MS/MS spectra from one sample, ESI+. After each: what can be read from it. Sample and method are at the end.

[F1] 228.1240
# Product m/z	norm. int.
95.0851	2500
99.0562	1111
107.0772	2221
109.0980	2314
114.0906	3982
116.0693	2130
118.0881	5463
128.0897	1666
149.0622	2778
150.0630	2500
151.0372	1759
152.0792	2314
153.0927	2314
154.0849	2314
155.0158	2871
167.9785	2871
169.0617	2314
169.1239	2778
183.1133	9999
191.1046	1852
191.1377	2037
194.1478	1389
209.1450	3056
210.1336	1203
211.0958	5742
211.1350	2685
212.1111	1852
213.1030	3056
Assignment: Tentative composition C11H18NO4+. Another ion of the same compound would help confirm this. Much of the strong signal is not assigned to this ion. Retention time: 1.3 min.

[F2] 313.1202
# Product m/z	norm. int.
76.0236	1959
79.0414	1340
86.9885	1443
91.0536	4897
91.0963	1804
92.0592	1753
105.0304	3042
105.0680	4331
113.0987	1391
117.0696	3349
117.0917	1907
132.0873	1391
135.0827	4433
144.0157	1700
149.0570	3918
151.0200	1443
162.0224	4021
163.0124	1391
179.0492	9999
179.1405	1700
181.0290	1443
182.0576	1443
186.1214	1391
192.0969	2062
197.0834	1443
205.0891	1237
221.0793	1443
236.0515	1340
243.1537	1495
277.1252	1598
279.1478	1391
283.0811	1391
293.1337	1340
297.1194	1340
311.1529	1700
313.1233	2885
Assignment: Ion C14H21N2O4S+, likely [M+H]+ of C14H20N2O4S; structure open. Class: Carboxylic acids and derivatives. A better scan would help confirm this. Retention time: 2.3 min.
Fragment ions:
  86.9885: C3H3OS+
  91.0536: C7H7+
  105.0304: C2H5N2O3+
  117.0696: C9H9+
  117.0917: C6H13O2+
  135.0827: C6H15OS+
  149.0570: C4H9N2O4+
  151.0200: C8H7OS+
  162.0224: C5H8NO3S+
  181.0290: C4H9N2O4S+
  197.0834: C7H17O4S+
  205.0891: C9H17O3S+
  221.0793: C12H13O4+
  313.1233: C14H21N2O4S+ precursor

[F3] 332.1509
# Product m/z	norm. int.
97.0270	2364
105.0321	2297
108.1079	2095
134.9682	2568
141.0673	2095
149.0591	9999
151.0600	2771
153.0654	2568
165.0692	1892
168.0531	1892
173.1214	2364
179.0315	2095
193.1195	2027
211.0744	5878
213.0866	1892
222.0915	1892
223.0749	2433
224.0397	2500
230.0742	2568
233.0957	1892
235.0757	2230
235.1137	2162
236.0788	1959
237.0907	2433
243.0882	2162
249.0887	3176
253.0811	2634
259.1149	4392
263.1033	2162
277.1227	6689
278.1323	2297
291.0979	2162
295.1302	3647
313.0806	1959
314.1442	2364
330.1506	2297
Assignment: Tentative composition C18H22NO5+. A better scan would help confirm this. Retention time: 2.7 min.

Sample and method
Source: Homo sapiens
Acquired on: maXis
Time: Week 12
Clinical group: healthy
Material: skin swab, armpit
Method: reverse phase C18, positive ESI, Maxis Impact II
Data set: Lululemon clothes study
Keywords: clothes, beauty
